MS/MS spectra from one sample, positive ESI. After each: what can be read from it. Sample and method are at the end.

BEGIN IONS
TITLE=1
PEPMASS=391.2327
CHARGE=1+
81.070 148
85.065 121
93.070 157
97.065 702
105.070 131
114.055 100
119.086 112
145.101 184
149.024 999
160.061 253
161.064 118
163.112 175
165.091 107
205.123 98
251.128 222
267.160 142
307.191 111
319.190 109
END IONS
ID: Ion formula probably C19H35O8+. The call may need more than this one scan. Elutes at 210 s.
Peak formulas, by exact mass: 319.190 C19H27O4+ loss of H8O4 | 307.191 C18H27O4+ loss of CH8O4 | 205.123 C13H17O2+ loss of C6H18O6 | 165.091 C10H13O2+ | 163.112 C11H15O+ | 149.024 C8H5O3+ | 145.101 C11H13+ | 119.086 C9H11+ | 105.070 C8H9+ | 97.065 C6H9O+ | 93.070 C7H9+ | 85.065 C5H9O+ | 81.070 C6H9+

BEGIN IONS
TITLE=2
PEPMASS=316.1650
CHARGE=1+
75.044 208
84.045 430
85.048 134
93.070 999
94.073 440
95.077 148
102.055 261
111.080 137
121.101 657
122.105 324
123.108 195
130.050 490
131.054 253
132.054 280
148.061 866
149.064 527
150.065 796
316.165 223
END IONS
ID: Small ions: 130.050 C5H8NO3+, 111.080 C7H11O+, 102.055 C4H8NO2+, 93.070 C7H9+, 84.045 C4H6NO+, 75.044 C3H7O2+. Possible markers: 84.045 (glutamate or glutamine fragment). Elutes at 213 s.

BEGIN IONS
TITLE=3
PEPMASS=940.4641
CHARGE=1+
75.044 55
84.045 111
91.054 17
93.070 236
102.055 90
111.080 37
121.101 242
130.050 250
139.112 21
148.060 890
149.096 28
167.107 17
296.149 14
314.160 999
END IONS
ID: Small ions: 148.060 C5H10NO4+, 130.050 C5H8NO3+, 102.055 C4H8NO2+, 93.070 C7H9+, 84.045 C4H6NO+, 75.044 C3H7O2+. Elutes at 213 s.

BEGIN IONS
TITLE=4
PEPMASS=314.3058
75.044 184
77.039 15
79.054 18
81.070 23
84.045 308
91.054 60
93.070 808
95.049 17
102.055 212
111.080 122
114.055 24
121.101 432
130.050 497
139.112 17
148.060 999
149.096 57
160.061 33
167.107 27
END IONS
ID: Small ions: 111.080 C7H11O+, 102.055 C4H8NO2+, 93.070 C7H9+, 91.054 C7H7+, 84.045 C4H6NO+, 75.044 C3H7O2+. Possible markers: 84.045 (glutamate or glutamine fragment). Elutes at 216 s.

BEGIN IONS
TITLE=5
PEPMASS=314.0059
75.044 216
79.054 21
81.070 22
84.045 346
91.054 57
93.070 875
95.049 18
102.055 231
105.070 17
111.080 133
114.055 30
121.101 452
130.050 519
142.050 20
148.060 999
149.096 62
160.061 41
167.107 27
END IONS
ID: Small ions: 111.080 C7H11O+, 102.055 C4H8NO2+, 93.070 C7H9+, 91.054 C7H7+, 84.045 C4H6NO+, 75.044 C3H7O2+. Possible markers: 84.045 (glutamate or glutamine fragment). Elutes at 217 s.

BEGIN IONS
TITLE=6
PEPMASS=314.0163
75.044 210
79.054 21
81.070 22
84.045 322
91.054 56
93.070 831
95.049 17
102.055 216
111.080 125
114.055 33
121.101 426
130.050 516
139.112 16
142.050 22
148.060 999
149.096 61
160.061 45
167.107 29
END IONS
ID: Small ions: 148.060 C5H10NO4+, 130.050 C5H8NO3+, 111.080 C7H11O+, 102.055 C4H8NO2+, 93.070 C7H9+, 91.054 C7H7+, 84.045 C4H6NO+, 75.044 C3H7O2+. Possible markers: 84.045 (glutamate or glutamine fragment). Elutes at 218 s.

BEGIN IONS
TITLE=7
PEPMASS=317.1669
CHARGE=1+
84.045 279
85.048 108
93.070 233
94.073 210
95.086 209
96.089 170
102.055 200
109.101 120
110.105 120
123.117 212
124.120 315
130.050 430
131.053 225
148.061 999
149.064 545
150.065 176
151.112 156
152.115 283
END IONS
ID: Small ions: 151.112 C10H15O+, 148.061 C5H10NO4+, 123.117 C9H15+, 109.101 C8H13+, 102.055 C4H8NO2+, 95.086 C7H11+, 93.070 C7H9+, 84.045 C4H6NO+. Possible markers: 84.045 (glutamate or glutamine fragment). Elutes at 220 s.

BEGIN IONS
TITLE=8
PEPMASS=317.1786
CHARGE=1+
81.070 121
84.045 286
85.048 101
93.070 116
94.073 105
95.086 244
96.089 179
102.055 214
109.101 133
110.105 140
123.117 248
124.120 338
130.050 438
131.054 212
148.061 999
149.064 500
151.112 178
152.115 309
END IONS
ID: Small ions: 151.112 C10H15O+, 148.061 C5H10NO4+, 123.117 C9H15+, 109.101 C8H13+, 102.055 C4H8NO2+, 95.086 C7H11+, 93.070 C7H9+, 84.045 C4H6NO+, 81.070 C6H9+. Possible markers: 84.045 (glutamate or glutamine fragment). Elutes at 222 s.

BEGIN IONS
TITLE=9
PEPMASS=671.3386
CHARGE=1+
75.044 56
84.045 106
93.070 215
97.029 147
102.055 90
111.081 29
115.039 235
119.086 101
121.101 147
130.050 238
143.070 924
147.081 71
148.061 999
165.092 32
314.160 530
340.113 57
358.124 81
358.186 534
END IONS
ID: Small ions: 148.061 C5H10NO4+, 143.070 C7H11O3+, 130.050 C5H8NO3+, 119.086 C9H11+, 115.039 C5H7O3+, 102.055 C4H8NO2+, 97.029 C5H5O2+, 93.070 C7H9+, 84.045 C4H6NO+, 75.044 C3H7O2+. Formula candidates: C32H51N2O13+ 0.23. Elutes at 222 s.

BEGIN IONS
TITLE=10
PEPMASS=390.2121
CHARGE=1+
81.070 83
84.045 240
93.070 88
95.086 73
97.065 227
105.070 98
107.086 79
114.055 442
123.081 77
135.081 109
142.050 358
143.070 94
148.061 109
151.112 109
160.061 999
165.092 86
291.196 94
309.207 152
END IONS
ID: Ion C18H32NO8+, likely [M+H]+ of C18H31NO8; structure open. Class: Carboxylic acids and derivatives. Elutes at 223 s.
Peak formulas, by exact mass: 165.092 C10H13O2+ | 160.061 C6H10NO4+ | 151.112 C10H15O+ | 148.061 C5H10NO4+ | 143.070 C7H11O3+ | 142.050 C6H8NO3+ | 135.081 C9H11O+ | 123.081 C8H11O+ | 114.055 C5H8NO2+ | 107.086 C8H11+ | 105.070 C8H9+ | 97.065 C6H9O+ | 95.086 C7H11+ | 93.070 C7H9+ | 84.045 C4H6NO+ | 81.070 C6H9+

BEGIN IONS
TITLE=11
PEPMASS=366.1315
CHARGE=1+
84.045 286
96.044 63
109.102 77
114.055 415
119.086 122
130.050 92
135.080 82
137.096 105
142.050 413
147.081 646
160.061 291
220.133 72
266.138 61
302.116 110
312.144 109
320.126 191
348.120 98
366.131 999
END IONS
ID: Losses from the precursor: H2O to 348.120, CH2O2 to 320.126, CH2O2 + H2O to 302.116. Small ions: 160.061 C6H10NO4+, 142.050 C6H8NO3+, 135.080 C9H11O+, 130.050 C5H8NO3+, 119.086 C9H11+, 114.055 C5H8NO2+, 109.102 C8H13+, 96.044 C5H6NO+, 84.045 C4H6NO+. Possible markers: 84.045 (glutamate or glutamine fragment). Formula candidates: C15H25ClNO7+ 0.18. Elutes at 225 s.

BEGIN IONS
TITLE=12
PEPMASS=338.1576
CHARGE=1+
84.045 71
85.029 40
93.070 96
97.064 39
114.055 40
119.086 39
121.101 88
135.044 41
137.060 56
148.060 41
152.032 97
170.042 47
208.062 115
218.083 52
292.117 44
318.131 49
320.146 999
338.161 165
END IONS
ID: Ion formula C15H25NNaO6+; adduct and structure open. Another ion of the same compound would help confirm this. Elutes at 226 s.

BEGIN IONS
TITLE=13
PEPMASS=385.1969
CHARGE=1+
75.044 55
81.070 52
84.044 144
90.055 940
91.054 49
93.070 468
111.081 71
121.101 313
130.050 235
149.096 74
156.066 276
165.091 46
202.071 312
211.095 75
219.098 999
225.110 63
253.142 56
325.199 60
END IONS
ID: Ion formula probably C18H29N2O7+. Class: Carboxylic acids and derivatives. Elutes at 228 s.
Peak formulas, by exact mass: 219.098 C8H15N2O5+ loss of C10H14O2 | 202.071 C8H12NO5+ loss of C10H17NO2 | 165.091 C10H13O2+ | 156.066 C7H10NO3+ | 149.096 C10H13O+ | 130.050 C5H8NO3+ | 111.081 C7H11O+ | 93.070 C7H9+ | 91.054 C7H7+ | 90.055 C3H8NO2+ | 84.044 C4H6NO+ | 81.070 C6H9+ | 75.044 C3H7O2+

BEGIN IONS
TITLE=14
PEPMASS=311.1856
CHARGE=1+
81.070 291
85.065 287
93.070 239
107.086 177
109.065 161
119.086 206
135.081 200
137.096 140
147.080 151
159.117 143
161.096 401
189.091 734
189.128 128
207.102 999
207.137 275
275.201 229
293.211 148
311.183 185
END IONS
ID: Ion C17H27O5+, likely [M+H]+ of C17H26O5; structure open. Elutes at 228 s.
Peak formulas, by exact mass: 311.183 precursor | 207.137 C13H19O2+ loss of C4H8O3 | 207.102 C12H15O3+ loss of C5H12O2 | 189.128 C13H17O+ loss of C4H10O4 | 161.096 C11H13O+ loss of C6H14O4 | 159.117 C12H15+ loss of C5H12O5 | 147.080 C10H11O+ loss of C7H16O4 | 135.081 C9H11O+ loss of C8H16O4 | 119.086 C9H11+ loss of C8H16O5 | 109.065 C7H9O+ | 107.086 C8H11+ | 93.070 C7H9+ | 85.065 C5H9O+ | 81.070 C6H9+

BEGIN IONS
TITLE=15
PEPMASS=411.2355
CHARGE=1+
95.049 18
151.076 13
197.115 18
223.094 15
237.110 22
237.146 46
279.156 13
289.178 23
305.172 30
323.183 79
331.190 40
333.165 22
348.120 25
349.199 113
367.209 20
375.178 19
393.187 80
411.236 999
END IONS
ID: Ion formula probably C20H36NaO7+. Elutes at 231 s.
Peak formulas, by exact mass: 411.236 precursor | 367.209 C18H32NaO6+ loss of C2H4O | 349.199 C18H30NaO5+ loss of C2H6O2 | 323.183 C16H28NaO5+ loss of C4H8O2 | 305.172 C16H26NaO4+ loss of C4H10O3 | 289.178 C16H26NaO3+ loss of C4H10O4 | 237.146 C12H22NaO3+ loss of C8H14O4 | 237.110 C11H18NaO4+ loss of C9H18O3 | 223.094 C10H16NaO4+ loss of C10H20O3 | 197.115 C9H18NaO3+ | 151.076 C9H11O2+ | 95.049 C6H7O+

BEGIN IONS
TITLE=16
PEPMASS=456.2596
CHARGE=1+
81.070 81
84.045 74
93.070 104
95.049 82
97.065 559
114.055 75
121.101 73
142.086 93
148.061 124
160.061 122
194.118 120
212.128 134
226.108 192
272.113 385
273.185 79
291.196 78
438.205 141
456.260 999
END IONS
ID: Ion formula probably C23H38NO8+. Elutes at 234 s.
Peak formulas, by exact mass: 456.260 precursor | 291.196 C18H27O3+ loss of C5H11NO5 | 273.185 C18H25O2+ loss of C5H13NO6 | 272.113 C12H18NO6+ loss of C11H20O2 | 226.108 C11H16NO4+ | 212.128 C11H18NO3+ | 194.118 C11H16NO2+ | 160.061 C6H10NO4+ | 148.061 C5H10NO4+ | 142.086 C7H12NO2+ | 114.055 C5H8NO2+ | 97.065 C6H9O+ | 95.049 C6H7O+ | 93.070 C7H9+ | 84.045 C4H6NO+ | 81.070 C6H9+

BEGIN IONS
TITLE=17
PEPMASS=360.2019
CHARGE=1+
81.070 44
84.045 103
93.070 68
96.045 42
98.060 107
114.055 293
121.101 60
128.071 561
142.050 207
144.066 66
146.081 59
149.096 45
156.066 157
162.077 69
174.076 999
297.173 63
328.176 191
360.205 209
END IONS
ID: Ion formula probably C17H30NO7+. Elutes at 235 s.
Peak formulas, by exact mass: 360.205 precursor | 328.176 C16H26NO6+ loss of CH4O | 174.076 C7H12NO4+ loss of C10H18O3 | 162.077 C6H12NO4+ loss of C11H18O3 | 156.066 C7H10NO3+ | 149.096 C10H13O+ | 146.081 C6H12NO3+ | 144.066 C6H10NO3+ | 142.050 C6H8NO3+ | 128.071 C6H10NO2+ | 114.055 C5H8NO2+ | 98.060 C5H8NO+ | 96.045 C5H6NO+ | 93.070 C7H9+ | 84.045 C4H6NO+ | 81.070 C6H9+

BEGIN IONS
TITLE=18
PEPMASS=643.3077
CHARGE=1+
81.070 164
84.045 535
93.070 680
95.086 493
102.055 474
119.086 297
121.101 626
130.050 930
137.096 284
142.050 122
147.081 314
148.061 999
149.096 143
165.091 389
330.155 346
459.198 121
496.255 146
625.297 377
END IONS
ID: Losses from the precursor: H2O to 625.297. Formula candidates: C30H47N2O13+ 0.82. Under C30H47N2O13+: main product ions: 625.297 C30H45N2O12+, 496.255 C25H38NO9+, 459.198 C20H31N2O10+, 330.155 C15H24NO7+, 165.091 C10H13O2+, 149.096 C10H13O+, 148.061 C5H10NO4+, 147.081 C10H11O+, 142.050 C6H8NO3+, 130.050 C5H8NO3+, 119.086 C9H11+, 102.055 C4H8NO2+, 95.086 C7H11+, 93.070 C7H9+, 84.045 C4H6NO+, 81.070 C6H9+. Elutes at 237 s.

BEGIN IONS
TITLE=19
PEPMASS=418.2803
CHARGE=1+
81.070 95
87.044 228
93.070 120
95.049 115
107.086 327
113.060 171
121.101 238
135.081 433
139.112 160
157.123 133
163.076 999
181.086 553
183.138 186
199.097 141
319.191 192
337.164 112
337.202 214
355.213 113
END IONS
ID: Ion C21H40NO7+, likely [M+NH4]+ of C21H36O7; structure open. Elutes at 240 s.
Peak formulas, by exact mass: 355.213 C19H31O6+ loss of C2H9NO | 337.202 C19H29O5+ loss of C2H11NO2 | 319.191 C19H27O4+ loss of C2H13NO3 | 199.097 C10H15O4+ | 183.138 C11H19O2+ | 181.086 C10H13O3+ | 163.076 C10H11O2+ | 157.123 C9H17O2+ | 139.112 C9H15O+ | 135.081 C9H11O+ | 113.060 C6H9O2+ | 107.086 C8H11+ | 95.049 C6H7O+ | 93.070 C7H9+ | 87.044 C4H7O2+ | 81.070 C6H9+

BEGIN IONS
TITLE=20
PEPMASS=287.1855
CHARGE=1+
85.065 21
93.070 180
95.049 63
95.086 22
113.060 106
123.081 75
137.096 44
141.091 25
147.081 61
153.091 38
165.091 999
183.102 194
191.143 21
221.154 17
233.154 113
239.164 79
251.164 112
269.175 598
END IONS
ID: Ion formula probably C15H27O5+. Elutes at 241 s.
Possible structures for C15H26O5 [M+H]+ (probability): COC1OC2(C)OOC13C(CCO)CCCC3CC2C, p=0.38 | none of these, p=0.62
Peak formulas, by exact mass: 269.175 C15H25O4+ loss of H2O | 251.164 C15H23O3+ loss of 2 H2O | 239.164 C14H23O3+ loss of CH4O2 | 233.154 C15H21O2+ loss of 3 H2O | 183.102 C10H15O3+ loss of C5H12O2 | 147.081 C10H11O+ loss of C5H16O4 | 123.081 C8H11O+ loss of C7H16O4 | 113.060 C6H9O2+ loss of C9H18O3 | 95.049 C6H7O+ loss of C9H20O4 | 93.070 C7H9+ loss of C8H18O5

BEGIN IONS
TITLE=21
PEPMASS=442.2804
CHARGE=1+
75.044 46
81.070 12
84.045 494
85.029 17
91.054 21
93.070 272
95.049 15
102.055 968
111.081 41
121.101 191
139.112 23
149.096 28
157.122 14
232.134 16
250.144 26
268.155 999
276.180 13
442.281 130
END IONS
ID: Ion formula probably C23H40NO7+. Elutes at 244 s.
Peak formulas, by exact mass: 442.281 precursor | 268.155 C14H22NO4+ loss of C9H18O3 | 111.081 C7H11O+ | 102.055 C4H8NO2+ | 93.070 C7H9+ | 84.045 C4H6NO+ | 75.044 C3H7O2+

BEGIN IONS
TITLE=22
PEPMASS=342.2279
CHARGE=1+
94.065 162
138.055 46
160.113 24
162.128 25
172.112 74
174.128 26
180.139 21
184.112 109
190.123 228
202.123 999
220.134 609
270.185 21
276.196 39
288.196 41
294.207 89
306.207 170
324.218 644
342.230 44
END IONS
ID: Ion formula C18H32NO5+; adduct and structure open. Another ion of the same compound would help confirm this. Much of the strong signal is not assigned to this ion. Elutes at 244 s.

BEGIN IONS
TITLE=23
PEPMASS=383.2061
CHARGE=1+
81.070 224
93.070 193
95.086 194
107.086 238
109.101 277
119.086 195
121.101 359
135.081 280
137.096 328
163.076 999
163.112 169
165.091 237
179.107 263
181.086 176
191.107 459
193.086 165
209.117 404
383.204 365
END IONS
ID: Ion formula probably C20H31O7+. Elutes at 247 s.
Peak formulas, by exact mass: 383.204 precursor | 209.117 C12H17O3+ loss of C8H14O4 | 193.086 C11H13O3+ loss of C9H18O4 | 191.107 C12H15O2+ loss of C8H16O5 | 181.086 C10H13O3+ | 179.107 C11H15O2+ | 165.091 C10H13O2+ | 163.112 C11H15O+ | 163.076 C10H11O2+ | 135.081 C9H11O+ | 119.086 C9H11+ | 109.101 C8H13+ | 107.086 C8H11+ | 95.086 C7H11+ | 93.070 C7H9+ | 81.070 C6H9+

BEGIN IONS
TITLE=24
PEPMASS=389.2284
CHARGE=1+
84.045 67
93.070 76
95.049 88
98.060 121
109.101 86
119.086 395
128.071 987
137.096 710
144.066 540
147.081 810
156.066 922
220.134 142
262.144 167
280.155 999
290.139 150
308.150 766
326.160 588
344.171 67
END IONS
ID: Formula candidates: C18H33N2O7+ 0.71. Under C18H33N2O7+: main product ions: 344.171 C16H26NO7+, 326.160 C16H24NO6+, 308.150 C16H22NO5+, 290.139 C16H20NO4+, 280.155 C15H22NO4+, 262.144 C15H20NO3+, 156.066 C7H10NO3+, 147.081 C10H11O+, 144.066 C6H10NO3+, 128.071 C6H10NO2+, 119.086 C9H11+, 109.101 C8H13+, 98.060 C5H8NO+, 95.049 C6H7O+, 93.070 C7H9+, 84.045 C4H6NO+. Elutes at 247 s.

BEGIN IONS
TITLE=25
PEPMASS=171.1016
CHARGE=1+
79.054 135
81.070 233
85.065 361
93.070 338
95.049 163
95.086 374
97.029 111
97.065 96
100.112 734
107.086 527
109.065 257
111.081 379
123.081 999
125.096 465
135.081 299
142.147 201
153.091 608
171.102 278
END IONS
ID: Ion C9H15O3+, likely [M+H]+ of C9H14O3; structure open. Elutes at 248 s.
Peak formulas, by exact mass: 171.102 precursor | 153.091 C9H13O2+ loss of H2O | 135.081 C9H11O+ loss of 2 H2O | 125.096 C8H13O+ loss of CH2O2 | 123.081 C8H11O+ loss of CH4O2 | 111.081 C7H11O+ loss of C2H4O2 | 109.065 C7H9O+ loss of C2H6O2 | 107.086 C8H11+ loss of CH2O2 + H2O | 97.065 C6H9O+ loss of C3H6O2 | 97.029 C5H5O2+ loss of C4H10O | 95.086 C7H11+ loss of C2H4O3 | 95.049 C6H7O+ loss of C3H8O2 | 93.070 C7H9+ loss of C2H6O3 | 85.065 C5H9O+ loss of C4H6O2 | 81.070 C6H9+ loss of C3H6O3 | 79.054 C6H7+ loss of C3H8O3

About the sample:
MS platform: Q Exactive
Sample: run type: standard; material: 7'-COOH-L-NGG; method: Q Exactive
Project: 220420 PcuspJA EnvMetabOrbi
